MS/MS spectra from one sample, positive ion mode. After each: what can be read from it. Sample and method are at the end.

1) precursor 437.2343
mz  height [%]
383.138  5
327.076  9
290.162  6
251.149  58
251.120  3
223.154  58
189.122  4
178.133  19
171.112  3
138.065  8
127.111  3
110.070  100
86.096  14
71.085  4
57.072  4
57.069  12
Fragments with one fitting formula: 138.065 C6H8N3O+, 110.070 C5H8N3+, 86.096 C5H12N+, 57.069 C4H9+. Possible markers: 110.070 (histidine immonium). No formula scored well. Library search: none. Observed at 9.8 min.

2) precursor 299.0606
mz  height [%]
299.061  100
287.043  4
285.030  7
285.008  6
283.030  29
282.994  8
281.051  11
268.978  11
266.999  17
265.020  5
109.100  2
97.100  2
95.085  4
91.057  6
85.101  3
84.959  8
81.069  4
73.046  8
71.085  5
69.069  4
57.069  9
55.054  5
Fragments with one fitting formula: 97.100 C7H13+, 95.085 C7H11+, 85.101 C6H13+, 81.069 C6H9+, 71.085 C5H11+, 69.069 C5H9+, 57.069 C4H9+, 55.054 C4H7+. No formula scored well. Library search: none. Observed at 9.8 min.

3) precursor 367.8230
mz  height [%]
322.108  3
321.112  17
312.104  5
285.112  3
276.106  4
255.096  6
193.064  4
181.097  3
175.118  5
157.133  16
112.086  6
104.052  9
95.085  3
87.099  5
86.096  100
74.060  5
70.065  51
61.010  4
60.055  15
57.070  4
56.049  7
Fragments with one fitting formula: 157.133 C8H17N2O+, 112.086 C5H10N3+, 86.096 C5H12N+, 74.060 C3H8NO+, 70.065 C4H8N+, 56.049 C3H6N+. Possible markers: 86.096 (leucine or isoleucine immonium), 70.065 (proline immonium). No formula scored well. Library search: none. Observed at 10.0 min.

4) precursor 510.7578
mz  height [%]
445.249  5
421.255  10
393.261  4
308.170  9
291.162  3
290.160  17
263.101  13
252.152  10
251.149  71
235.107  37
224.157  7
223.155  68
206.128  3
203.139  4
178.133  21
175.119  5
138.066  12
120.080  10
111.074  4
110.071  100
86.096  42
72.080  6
Fragments with one fitting formula: 138.066 C6H8N3O+, 120.080 C8H10N+, 110.071 C5H8N3+, 86.096 C5H12N+, 72.080 C4H10N+. Possible markers: 110.071 (histidine immonium), 86.096 (leucine or isoleucine immonium). No formula scored well. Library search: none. Observed at 10.2 min.

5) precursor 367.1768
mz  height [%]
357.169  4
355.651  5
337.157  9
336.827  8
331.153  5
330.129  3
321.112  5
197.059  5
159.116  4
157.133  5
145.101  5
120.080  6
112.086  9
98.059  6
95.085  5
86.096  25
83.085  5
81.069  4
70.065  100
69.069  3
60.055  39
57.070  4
Fragments with one fitting formula: 157.133 C8H17N2O+, 120.080 C8H10N+, 112.086 C5H10N3+, 98.059 C5H8NO+, 86.096 C5H12N+, 70.065 C4H8N+. Possible markers: 86.096 (leucine or isoleucine immonium), 70.065 (proline immonium). No formula scored well. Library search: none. Observed at 10.0 min.

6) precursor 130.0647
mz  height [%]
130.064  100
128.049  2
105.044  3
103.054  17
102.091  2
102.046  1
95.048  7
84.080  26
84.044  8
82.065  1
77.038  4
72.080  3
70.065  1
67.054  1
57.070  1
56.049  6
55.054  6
Tentative composition C9H8N+. Observed at 10.3 min.

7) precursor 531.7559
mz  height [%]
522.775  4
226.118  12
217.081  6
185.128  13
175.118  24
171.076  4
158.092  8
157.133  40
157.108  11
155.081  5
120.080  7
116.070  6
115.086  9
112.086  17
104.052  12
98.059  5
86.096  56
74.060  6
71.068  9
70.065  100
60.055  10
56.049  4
Fragments with one fitting formula: 158.092 C6H12N3O2+, 157.133 C8H17N2O+, 120.080 C8H10N+, 116.070 C5H10NO2+, 115.086 C5H11N2O+, 112.086 C5H10N3+, 98.059 C5H8NO+, 86.096 C5H12N+, 74.060 C3H8NO+, 70.065 C4H8N+. Possible markers: 86.096 (leucine or isoleucine immonium), 70.065 (proline immonium). No formula scored well. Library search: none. Observed at 10.0 min.

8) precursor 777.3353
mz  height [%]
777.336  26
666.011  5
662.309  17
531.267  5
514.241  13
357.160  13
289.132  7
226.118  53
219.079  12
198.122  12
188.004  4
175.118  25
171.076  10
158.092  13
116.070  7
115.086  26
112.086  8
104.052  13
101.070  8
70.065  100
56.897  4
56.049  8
Fragments with one fitting formula: 171.076 C7H11N2O3+, 158.092 C6H12N3O2+, 116.070 C5H10NO2+, 115.086 C5H11N2O+, 112.086 C5H10N3+, 101.070 C4H9N2O+, 70.065 C4H8N+, 56.049 C3H6N+. Possible markers: 70.065 (proline immonium). No formula scored well. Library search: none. Observed at 10.0 min.

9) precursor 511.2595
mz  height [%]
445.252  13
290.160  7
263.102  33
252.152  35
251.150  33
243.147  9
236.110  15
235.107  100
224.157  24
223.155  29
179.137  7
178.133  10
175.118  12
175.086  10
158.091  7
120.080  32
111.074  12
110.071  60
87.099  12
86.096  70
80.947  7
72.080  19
Fragments with one fitting formula: 158.091 C6H12N3O2+, 120.080 C8H10N+, 110.071 C5H8N3+, 86.096 C5H12N+, 72.080 C4H10N+. Possible markers: 120.080 (phenylalanine immonium), 110.071 (histidine immonium), 86.096 (leucine or isoleucine immonium). No formula scored well. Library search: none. Observed at 10.2 min.

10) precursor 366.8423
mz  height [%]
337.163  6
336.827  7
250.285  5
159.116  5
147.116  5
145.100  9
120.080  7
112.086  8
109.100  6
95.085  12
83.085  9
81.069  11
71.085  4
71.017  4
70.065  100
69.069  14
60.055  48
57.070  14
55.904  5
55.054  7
Fragments with one fitting formula: 159.116 C12H15+, 145.100 C11H13+, 120.080 C8H10N+, 112.086 C5H10N3+, 109.100 C8H13+, 95.085 C7H11+, 83.085 C6H11+, 81.069 C6H9+, 70.065 C4H8N+, 69.069 C5H9+, 57.070 C4H9+, 55.054 C4H7+. Possible markers: 70.065 (proline immonium). No formula scored well. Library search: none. Observed at 9.9 min.

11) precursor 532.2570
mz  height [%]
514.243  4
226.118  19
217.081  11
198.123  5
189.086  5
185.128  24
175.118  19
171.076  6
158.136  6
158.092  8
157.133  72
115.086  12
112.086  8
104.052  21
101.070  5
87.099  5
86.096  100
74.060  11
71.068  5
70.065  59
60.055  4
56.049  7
Fragments with one fitting formula: 158.092 C6H12N3O2+, 157.133 C8H17N2O+, 115.086 C5H11N2O+, 112.086 C5H10N3+, 86.096 C5H12N+, 74.060 C3H8NO+, 70.065 C4H8N+, 56.049 C3H6N+. Possible markers: 86.096 (leucine or isoleucine immonium), 70.065 (proline immonium). Ranked ion formulas (unconfirmed): C20H39N5NaO10+, score 0.12; C26H38N5O5S+, score 0.11. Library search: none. Observed at 10.0 min.

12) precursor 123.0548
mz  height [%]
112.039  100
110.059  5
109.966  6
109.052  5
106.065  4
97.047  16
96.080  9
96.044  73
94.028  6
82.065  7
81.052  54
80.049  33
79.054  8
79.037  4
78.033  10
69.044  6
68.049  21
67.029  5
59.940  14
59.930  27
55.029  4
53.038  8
C6H7N2O+; most likely C6H6N2O as [M+H]+. No structure assigned. Much of the strong signal is not assigned to this ion. Observed at 10.2 min.

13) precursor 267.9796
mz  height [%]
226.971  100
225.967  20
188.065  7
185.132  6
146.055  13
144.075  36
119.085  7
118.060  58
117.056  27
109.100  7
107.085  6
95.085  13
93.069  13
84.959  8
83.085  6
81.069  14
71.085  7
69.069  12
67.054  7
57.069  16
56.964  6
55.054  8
Precursor loses C2H2O to 225.967. Fragments with one fitting formula: 67.054 C5H7+, 57.069 C4H9+, 55.054 C4H7+. No formula scored well. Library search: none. Observed at 10.4 min.

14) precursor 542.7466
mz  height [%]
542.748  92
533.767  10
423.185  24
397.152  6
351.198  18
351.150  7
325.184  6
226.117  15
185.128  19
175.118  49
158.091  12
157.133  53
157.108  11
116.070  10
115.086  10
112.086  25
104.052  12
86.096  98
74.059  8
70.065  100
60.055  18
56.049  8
Fragments with one fitting formula: 158.091 C6H12N3O2+, 157.133 C8H17N2O+, 116.070 C5H10NO2+, 115.086 C5H11N2O+, 112.086 C5H10N3+, 86.096 C5H12N+, 74.059 C3H8NO+, 70.065 C4H8N+, 56.049 C3H6N+. Possible markers: 86.096 (leucine or isoleucine immonium), 70.065 (proline immonium). No formula scored well. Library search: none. Observed at 10.0 min.

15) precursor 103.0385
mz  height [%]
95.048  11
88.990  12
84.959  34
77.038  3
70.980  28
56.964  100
Tentative composition C4H7O3+. This spectrum alone may not be enough to confirm it. Much of the strong signal is not assigned to this ion. Observed at 10.2 min.

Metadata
Source: Homo sapiens
MS platform: Orbitrap Fusion Lumos
Method: C18 HSS T3, positive mode
Extract: cold ethanol protein precipitation
Material: plasma (NIST RM 8231 suite)
Group: suite 3 material C
Title: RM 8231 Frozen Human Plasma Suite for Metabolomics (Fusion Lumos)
